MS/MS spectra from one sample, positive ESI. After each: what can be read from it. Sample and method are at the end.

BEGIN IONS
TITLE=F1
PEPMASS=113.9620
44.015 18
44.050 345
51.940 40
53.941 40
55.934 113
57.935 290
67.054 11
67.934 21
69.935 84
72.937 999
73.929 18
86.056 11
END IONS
Likely inorganic or metal-containing ion.

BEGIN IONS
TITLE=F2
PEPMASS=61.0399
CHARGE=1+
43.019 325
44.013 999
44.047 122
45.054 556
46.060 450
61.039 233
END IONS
Tentative composition CH5N2O+.

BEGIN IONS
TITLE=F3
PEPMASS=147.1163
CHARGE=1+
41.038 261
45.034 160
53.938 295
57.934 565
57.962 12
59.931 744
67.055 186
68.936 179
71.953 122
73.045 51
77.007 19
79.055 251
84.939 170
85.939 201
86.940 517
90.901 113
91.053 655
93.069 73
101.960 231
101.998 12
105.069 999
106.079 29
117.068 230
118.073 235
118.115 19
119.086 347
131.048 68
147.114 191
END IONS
The ion is C11H15+. A better scan would help confirm this. Much of the strong signal is not assigned to this ion.

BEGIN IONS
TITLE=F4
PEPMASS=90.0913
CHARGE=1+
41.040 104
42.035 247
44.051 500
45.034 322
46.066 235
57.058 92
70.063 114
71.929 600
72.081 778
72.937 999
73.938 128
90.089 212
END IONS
Fragment formulas: 72.081 C4H10N+, 46.066 C2H8N+, 45.034 C2H5O+, 44.051 C2H6N+. C4H12NO+; most likely C4H11NO as [M+H]+. No structure assigned.

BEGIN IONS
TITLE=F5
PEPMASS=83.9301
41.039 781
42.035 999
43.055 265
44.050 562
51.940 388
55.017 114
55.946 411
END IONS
Unknown.

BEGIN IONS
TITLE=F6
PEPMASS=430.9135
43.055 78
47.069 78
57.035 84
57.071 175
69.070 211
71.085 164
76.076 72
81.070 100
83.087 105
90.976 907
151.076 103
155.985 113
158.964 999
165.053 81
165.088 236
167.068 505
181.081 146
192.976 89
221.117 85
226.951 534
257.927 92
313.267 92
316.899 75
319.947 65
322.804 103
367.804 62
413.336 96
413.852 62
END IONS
Low-mass fragments fit 81.070 C6H9+, 71.085 C5H11+, 69.070 C5H9+.

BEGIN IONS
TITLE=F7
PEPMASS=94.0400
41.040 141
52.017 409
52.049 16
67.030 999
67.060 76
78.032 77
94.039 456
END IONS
Mass differences fit HCN to 67.030. Low-mass fragments fit 52.017 C3H2N+, 41.040 C3H5+.

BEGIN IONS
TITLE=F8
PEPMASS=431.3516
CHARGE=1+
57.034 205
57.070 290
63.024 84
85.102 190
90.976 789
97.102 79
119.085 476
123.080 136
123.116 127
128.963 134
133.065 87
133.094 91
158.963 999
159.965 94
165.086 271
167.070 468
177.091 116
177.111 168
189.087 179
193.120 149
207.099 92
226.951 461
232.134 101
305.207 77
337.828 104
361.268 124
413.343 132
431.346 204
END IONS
Peaks explained: 413.343 C28H45O2+, 167.070 C9H11O3+, 123.080 C8H11O+, 119.085 C9H11+, 57.070 C4H9+, 57.034 C3H5O+. Tentative composition C28H47O3+. Much of the strong signal is not assigned to this ion.

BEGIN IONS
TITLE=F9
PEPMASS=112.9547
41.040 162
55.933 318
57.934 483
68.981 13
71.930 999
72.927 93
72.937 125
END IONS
Likely inorganic or metal-containing ion.

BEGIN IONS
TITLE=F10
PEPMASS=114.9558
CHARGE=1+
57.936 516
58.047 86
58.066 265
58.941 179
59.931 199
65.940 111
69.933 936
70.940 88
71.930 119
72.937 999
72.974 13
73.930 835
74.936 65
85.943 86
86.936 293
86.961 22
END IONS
Likely inorganic or metal-containing ion.

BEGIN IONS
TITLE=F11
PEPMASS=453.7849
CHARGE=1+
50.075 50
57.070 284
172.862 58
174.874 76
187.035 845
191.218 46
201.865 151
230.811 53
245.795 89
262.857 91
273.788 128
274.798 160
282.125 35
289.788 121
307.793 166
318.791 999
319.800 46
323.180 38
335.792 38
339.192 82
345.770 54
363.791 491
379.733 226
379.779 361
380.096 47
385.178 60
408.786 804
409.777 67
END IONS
Likely inorganic or metal-containing ion.

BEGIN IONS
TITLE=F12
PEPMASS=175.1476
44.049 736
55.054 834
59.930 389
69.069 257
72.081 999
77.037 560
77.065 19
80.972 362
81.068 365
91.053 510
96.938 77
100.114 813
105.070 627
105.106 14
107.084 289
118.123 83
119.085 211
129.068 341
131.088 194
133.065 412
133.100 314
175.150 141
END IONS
Mass differences fit C3H6 to 133.100, C4H8 to 119.085. Low-mass fragments fit 105.070 C8H9+, 69.069 C5H9+, 55.054 C4H7+.

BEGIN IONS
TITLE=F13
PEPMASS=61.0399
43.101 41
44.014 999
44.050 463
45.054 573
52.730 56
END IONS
Tentative composition CH5N2O+.

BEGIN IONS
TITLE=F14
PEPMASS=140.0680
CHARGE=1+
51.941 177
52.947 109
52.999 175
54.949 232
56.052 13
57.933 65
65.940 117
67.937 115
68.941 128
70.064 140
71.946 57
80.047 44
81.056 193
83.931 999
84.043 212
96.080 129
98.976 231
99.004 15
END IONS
Likely inorganic or metal-containing ion.

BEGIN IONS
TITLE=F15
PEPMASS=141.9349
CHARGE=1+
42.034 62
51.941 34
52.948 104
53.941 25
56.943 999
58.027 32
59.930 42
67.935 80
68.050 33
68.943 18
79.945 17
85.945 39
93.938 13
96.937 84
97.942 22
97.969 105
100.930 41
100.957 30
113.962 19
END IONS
Likely inorganic or metal-containing ion.

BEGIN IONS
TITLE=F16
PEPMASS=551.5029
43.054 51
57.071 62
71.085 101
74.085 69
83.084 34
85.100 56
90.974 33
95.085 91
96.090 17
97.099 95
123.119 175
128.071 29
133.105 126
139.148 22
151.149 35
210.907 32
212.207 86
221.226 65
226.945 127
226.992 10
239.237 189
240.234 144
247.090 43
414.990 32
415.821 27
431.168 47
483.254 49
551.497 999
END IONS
Peaks explained: 239.237 C16H31O+, 221.226 C16H29+, 95.085 C7H11+, 71.085 C5H11+, 57.071 C4H9+, 43.054 C3H7+. Tentative composition C35H67O4+.

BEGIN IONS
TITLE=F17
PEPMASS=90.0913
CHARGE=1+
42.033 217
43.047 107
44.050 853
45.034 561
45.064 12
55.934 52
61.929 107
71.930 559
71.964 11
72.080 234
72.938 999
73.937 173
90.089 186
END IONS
Peaks explained: 45.034 C2H5O+, 44.050 C2H6N+. C4H12NO+; most likely C4H11NO as [M+H]+. No structure assigned.

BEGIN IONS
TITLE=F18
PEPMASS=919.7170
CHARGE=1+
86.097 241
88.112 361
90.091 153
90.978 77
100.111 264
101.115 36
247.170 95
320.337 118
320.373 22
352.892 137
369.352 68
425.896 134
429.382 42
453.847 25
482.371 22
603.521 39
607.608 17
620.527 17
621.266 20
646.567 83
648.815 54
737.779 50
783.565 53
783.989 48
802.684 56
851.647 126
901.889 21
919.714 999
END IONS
Low-mass fragments fit 100.111 C6H14N+, 88.112 C5H14N+, 86.097 C5H12N+.

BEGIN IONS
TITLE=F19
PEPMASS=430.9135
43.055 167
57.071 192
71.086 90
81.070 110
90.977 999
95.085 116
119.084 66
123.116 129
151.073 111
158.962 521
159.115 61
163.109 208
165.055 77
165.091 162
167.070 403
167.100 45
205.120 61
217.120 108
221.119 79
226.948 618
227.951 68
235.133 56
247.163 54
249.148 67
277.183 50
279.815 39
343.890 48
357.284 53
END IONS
Low-mass fragments fit 95.085 C7H11+, 81.070 C6H9+, 43.055 C3H7+.

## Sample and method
Sample origin: Homo sapiens
Mass spectrometer: 6545 Q-TOF LC/MS
Project: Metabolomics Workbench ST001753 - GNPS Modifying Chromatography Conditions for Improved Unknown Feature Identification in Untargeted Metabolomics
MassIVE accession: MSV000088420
